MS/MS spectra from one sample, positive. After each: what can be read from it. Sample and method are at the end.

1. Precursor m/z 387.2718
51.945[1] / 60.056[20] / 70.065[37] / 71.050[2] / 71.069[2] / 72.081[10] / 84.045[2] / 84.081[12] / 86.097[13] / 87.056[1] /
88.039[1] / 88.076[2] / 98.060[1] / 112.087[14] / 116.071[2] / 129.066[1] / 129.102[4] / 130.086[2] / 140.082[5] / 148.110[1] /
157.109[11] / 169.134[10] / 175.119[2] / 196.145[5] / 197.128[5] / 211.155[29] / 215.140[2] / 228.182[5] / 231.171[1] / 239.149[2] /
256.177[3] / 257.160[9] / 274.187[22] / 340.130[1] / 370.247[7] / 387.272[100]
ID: C17H35N6O4+; most likely C17H34N6O4 as [M+H]+. No structure assigned. Observed at 42 s.
Peak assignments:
- 387.272 = precursor
- 370.247 = C17H32N5O4+
- 274.187 = C11H24N5O3+
- 257.160 = C11H21N4O3+
- 256.177 = C11H22N5O2+
- 239.149 = C11H19N4O2+
- 228.182 = C10H22N5O+
- 215.140 = C10H19N2O3+
- 211.155 = C10H19N4O+
- 197.128 = C10H17N2O2+
- 196.145 = C10H18N3O+
- 175.119 = C6H15N4O2+
- 169.134 = C9H17N2O+
- 157.109 = C6H13N4O+
- 140.082 = C6H10N3O+
- 130.086 = C6H12NO2+
- 129.102 = C6H13N2O+
- 129.066 = C5H9N2O2+
- 116.071 = C5H10NO2+
- 112.087 = C5H10N3+
- 88.076 = C4H10NO+
- 87.056 = C3H7N2O+
- 86.097 = C5H12N+
- 84.081 = C5H10N+
- 84.045 = C4H6NO+
- 72.081 = C4H10N+
- 71.050 = C4H7O+
- 70.065 = C4H8N+
Structure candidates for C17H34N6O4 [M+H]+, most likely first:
- Arg-Val-Ile, CCC(C)C(NC(=O)C(NC(=O)C(N)CCCN=C(N)N)C(C)C)C(=O)O: 0.17
- Arg-Val-Leu, CC(C)CC(NC(=O)C(NC(=O)C(N)CCCN=C(N)N)C(C)C)C(=O)O: 0.09
- something else: 0.74

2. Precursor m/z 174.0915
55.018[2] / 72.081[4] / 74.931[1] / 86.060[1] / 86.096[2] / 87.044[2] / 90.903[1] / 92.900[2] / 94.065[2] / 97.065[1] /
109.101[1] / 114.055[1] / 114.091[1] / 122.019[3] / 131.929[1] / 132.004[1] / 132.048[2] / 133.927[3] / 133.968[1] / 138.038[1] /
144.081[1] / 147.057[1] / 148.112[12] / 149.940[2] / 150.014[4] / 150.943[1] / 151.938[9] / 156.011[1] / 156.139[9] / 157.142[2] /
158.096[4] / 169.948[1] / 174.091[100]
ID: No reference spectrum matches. No confident formula. Small ions: 158.096 C11H12N+, 144.081 C10H10N+, 109.101 C8H13+, 94.065 C6H8N+, 55.018 C3H3O+. Observed at 43 s.

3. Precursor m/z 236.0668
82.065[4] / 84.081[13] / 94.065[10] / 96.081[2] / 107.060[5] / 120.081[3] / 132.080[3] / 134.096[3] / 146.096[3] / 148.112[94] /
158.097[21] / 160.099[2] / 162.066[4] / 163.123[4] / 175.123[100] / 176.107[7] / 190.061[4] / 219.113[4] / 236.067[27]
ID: Best ion formula, uncertain: C10H10N3O4+. The call may need more than this one scan. Some main peaks are unassigned, so the spectrum may be mixed. Observed at 43 s.

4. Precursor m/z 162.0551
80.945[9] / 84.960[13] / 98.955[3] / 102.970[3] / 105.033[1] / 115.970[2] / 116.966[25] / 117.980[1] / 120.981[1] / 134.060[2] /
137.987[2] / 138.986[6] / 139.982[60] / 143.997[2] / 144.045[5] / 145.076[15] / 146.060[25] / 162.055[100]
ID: Likely magnesium adduct ion: MgC3H12N3OS+. Observed at 43 s.

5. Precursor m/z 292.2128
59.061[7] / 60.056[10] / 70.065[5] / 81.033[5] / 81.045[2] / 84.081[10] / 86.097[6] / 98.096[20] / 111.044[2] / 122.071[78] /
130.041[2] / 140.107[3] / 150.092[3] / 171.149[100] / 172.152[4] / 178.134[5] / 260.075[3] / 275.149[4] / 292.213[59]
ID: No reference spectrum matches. Formula candidates: C15H26N5O+ 0.30. Small ions: 171.149 C9H19N2O+, 122.071 C6H8N3+, 98.096 C6H12N+, 86.097 C5H12N+, 84.081 C5H10N+, 70.065 C4H8N+, 59.061 C2H7N2+. Observed at 44 s.

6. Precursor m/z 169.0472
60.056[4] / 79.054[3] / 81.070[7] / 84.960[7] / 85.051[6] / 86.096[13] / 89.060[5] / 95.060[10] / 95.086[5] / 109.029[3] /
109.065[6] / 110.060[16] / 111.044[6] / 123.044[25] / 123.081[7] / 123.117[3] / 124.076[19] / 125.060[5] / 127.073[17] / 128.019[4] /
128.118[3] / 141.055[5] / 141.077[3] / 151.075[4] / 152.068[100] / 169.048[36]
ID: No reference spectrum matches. No confident formula. Small ions: 95.060 C5H7N2+. Observed at 45 s.

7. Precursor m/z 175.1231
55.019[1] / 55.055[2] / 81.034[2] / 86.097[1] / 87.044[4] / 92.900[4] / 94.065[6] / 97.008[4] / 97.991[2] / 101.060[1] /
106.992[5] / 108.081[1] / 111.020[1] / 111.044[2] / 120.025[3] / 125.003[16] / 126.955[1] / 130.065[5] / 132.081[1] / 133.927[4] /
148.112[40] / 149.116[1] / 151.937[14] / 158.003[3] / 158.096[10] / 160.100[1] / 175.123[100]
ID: Best ion formula, uncertain: C11H15N2+. Possibly formed in the source. Observed at 45 s.
Peak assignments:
- 175.123 = precursor
- 158.096 = C11H12N+
- 148.112 = C10H14N+
- 130.065 = C9H8N+
- 94.065 = C6H8N+
- 55.055 = C4H7+

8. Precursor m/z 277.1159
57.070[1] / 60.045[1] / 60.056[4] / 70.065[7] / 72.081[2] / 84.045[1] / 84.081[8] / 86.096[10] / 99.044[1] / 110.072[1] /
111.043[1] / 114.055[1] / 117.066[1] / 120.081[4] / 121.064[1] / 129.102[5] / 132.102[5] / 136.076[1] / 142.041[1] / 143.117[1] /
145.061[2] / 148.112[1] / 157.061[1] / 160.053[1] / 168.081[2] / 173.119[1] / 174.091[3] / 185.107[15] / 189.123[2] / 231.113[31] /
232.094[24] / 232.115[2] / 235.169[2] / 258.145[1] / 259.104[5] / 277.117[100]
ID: Best ion formula, uncertain: C12H18N2NaO4+. This ion alone may not settle the call. Observed at 45 s.
Peak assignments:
- 277.117 = precursor
- 259.104 = C12H16N2NaO3+
- 232.094 = C11H15NNaO3+
- 189.123 = C8H17N2O3+
- 185.107 = C12H13N2+
- 174.091 = C11H12NO+
- 145.061 = C5H9N2O3+
- 132.102 = C6H14NO2+
- 129.102 = C6H13N2O+
- 120.081 = C8H10N+
- 99.044 = C5H7O2+
- 86.096 = C5H12N+
- 84.081 = C5H10N+
- 72.081 = C4H10N+
- 70.065 = C4H8N+
- 60.045 = C2H6NO+

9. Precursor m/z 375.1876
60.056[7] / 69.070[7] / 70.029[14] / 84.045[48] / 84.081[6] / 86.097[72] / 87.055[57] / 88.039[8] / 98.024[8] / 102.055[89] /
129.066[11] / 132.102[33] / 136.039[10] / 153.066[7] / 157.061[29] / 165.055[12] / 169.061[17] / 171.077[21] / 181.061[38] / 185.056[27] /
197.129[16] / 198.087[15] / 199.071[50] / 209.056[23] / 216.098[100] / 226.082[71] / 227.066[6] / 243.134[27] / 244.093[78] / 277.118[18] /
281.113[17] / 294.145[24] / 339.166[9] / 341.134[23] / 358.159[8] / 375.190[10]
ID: Tentatively Asn-Glu-Ile, CCC(C)C(NC(=O)C(CCC(=O)O)NC(=O)C(N)CC(N)=O)C(=O)O or a related isomer (C15H26N4O7, [M+H]+). Observed at 49 s.
Peak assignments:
- 375.190 = precursor
- 358.159 = C15H24N3O7+
- 339.166 = C15H23N4O5+
- 294.145 = C14H20N3O4+
- 281.113 = C13H17N2O5+
- 277.118 = C14H17N2O4+
- 244.093 = C9H14N3O5+
- 243.134 = C11H19N2O4+
- 227.066 = C9H11N2O5+
- 226.082 = C9H12N3O4+
- 216.098 = C8H14N3O4+
- 199.071 = C8H11N2O4+
- 198.087 = C8H12N3O3+
- 197.129 = C10H17N2O2+
- 185.056 = C7H9N2O4+
- 181.061 = C8H9N2O3+
- 171.077 = C7H11N2O3+
- 169.061 = C7H9N2O3+
- 165.055 = C9H9O3+
- 157.061 = C6H9N2O3+
- 153.066 = C7H9N2O2+
- 136.039 = C7H6NO2+
- 132.102 = C6H14NO2+
- 129.066 = C5H9N2O2+
- 102.055 = C4H8NO2+
- 98.024 = C4H4NO2+
- 88.039 = C3H6NO2+
- 87.055 = C3H7N2O+
- 86.097 = C5H12N+
- 84.081 = C5H10N+
- 84.045 = C4H6NO+
- 70.029 = C3H4NO+
- 69.070 = C5H9+
Structure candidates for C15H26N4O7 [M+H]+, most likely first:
- Asn-Glu-Ile, CCC(C)C(NC(=O)C(CCC(=O)O)NC(=O)C(N)CC(N)=O)C(=O)O: 0.34
- Asn-Glu-Leu, CC(C)CC(NC(=O)C(CCC(=O)O)NC(=O)C(N)CC(N)=O)C(=O)O: 0.03
- something else: 0.63

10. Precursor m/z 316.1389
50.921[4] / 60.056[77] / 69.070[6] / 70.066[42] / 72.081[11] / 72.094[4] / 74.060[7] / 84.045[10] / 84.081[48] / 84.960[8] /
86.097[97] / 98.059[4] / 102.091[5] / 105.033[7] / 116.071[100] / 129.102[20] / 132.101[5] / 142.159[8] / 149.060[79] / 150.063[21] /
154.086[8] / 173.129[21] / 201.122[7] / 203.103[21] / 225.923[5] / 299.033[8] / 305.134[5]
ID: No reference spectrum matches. No confident formula. Small ions: 173.129 C8H17N2O2+, 142.159 C9H20N+, 116.071 C5H10NO2+, 86.097 C5H12N+, 84.081 C5H10N+, 84.045 C4H6NO+, 74.060 C3H8NO+, 72.081 C4H10N+, 70.066 C4H8N+, 69.070 C5H9+. Observed at 49 s.

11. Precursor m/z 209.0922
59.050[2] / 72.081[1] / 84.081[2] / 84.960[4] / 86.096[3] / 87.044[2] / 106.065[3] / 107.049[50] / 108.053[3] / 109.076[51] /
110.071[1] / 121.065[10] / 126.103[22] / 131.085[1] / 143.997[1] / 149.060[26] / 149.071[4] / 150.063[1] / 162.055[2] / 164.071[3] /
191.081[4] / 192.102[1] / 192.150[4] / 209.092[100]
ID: C10H13N2O3+; most likely C10H12N2O3 as [M+H]+. No structure assigned. Observed at 49 s.
Peak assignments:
- 209.092 = precursor
- 191.081 = C10H11N2O2+
- 164.071 = C9H10NO2+
- 149.071 = C8H9N2O+
- 149.060 = C9H9O2+
- 121.065 = C8H9O+
- 109.076 = C6H9N2+
- 107.049 = C7H7O+
- 106.065 = C7H8N+

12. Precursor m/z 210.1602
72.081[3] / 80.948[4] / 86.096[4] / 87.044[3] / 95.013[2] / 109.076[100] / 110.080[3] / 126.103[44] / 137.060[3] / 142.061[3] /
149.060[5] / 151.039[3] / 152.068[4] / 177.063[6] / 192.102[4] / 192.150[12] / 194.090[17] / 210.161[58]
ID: C11H20N3O+; most likely C11H19N3O as [M+H]+. No structure assigned. A better scan would help confirm this. Observed at 51 s.
Peak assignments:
- 210.161 = precursor
- 192.150 = C11H18N3+
- 126.103 = C6H12N3+
- 109.076 = C6H9N2+

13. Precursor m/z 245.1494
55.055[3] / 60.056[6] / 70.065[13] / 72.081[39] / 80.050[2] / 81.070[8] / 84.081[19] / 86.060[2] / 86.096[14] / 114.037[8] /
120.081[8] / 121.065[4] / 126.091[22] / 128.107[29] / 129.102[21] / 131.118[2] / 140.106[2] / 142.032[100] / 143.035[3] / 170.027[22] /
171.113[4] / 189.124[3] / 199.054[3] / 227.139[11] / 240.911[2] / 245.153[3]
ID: C11H21N2O4+; most likely C11H20N2O4 as [M+H]+. No structure assigned. Observed at 51 s.
Peak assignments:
- 227.139 = C11H19N2O3+
- 129.102 = C6H13N2O+
- 128.107 = C7H14NO+
- 126.091 = C7H12NO+
- 120.081 = C8H10N+
- 86.096 = C5H12N+
- 84.081 = C5H10N+
- 81.070 = C6H9+
- 72.081 = C4H10N+
- 70.065 = C4H8N+

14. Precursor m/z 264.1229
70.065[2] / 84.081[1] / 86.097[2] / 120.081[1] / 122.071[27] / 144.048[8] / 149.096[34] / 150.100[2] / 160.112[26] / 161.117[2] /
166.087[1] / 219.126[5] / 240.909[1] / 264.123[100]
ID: Best ion formula, uncertain: C14H18NO4+. Observed at 53 s.
Peak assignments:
- 264.123 = precursor
- 219.126 = C13H17NO2+•
- 160.112 = C11H14N+
- 149.096 = C10H13O+
- 86.097 = C5H12N+
- 70.065 = C4H8N+

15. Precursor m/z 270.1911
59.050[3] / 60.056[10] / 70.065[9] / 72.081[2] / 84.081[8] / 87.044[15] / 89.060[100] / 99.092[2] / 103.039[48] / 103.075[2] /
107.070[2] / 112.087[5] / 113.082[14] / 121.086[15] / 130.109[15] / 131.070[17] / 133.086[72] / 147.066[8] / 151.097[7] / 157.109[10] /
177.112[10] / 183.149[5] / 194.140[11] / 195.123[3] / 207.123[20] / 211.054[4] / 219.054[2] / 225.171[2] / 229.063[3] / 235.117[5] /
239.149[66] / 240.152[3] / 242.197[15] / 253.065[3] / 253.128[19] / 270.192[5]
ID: Best ion formula, uncertain: C12H24N5O2+. A better scan would help confirm this. Observed at 53 s.

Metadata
Species: Homo sapiens
Mass spectrometer: Q Exactive
Preparation in this study: Fecal samples (200 mg in 1 ml) extracted and analysed by C18 reversed-phase UHPLC on a Thermo Q Exactive in positive mode.
Sample: treatment: stored in buffer; method: C18 RP UHPLC positive, Q Exactive; material: stool
Dataset: Neurogerm Core buffer-stored samples.
